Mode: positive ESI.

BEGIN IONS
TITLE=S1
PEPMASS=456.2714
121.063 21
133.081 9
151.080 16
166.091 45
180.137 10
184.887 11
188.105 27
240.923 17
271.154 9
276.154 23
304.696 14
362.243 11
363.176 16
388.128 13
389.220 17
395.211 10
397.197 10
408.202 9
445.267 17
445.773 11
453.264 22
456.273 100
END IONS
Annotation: Losses from the precursor: C3H9N to 397.197. RT = 8.9 min

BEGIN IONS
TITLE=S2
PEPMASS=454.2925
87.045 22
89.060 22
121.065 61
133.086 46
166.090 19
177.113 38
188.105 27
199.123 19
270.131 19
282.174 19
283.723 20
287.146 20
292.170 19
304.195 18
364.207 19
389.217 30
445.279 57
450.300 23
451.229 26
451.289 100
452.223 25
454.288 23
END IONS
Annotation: Fragments with one fitting formula: 89.060 C4H9O2+, 87.045 C4H7O2+. RT = 14.6 min

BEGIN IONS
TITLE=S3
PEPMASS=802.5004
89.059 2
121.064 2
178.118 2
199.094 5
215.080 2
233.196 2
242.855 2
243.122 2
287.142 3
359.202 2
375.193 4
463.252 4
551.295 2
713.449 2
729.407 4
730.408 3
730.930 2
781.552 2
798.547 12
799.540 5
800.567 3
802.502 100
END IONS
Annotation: Fragments with one fitting formula: 89.059 C4H9O2+. RT = 12.1 min

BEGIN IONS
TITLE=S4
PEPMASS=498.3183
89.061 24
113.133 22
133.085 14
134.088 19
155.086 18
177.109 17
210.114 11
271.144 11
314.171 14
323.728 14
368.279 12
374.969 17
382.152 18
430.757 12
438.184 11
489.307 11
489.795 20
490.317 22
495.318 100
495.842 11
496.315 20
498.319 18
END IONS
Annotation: Fragments with one fitting formula: 113.133 C8H17+. RT = 9.7 min

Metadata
Organism or sample type: Citrus sinensis
MS platform: maXis 4G
Extract: ethanol (100%)
Material: leaf
Title: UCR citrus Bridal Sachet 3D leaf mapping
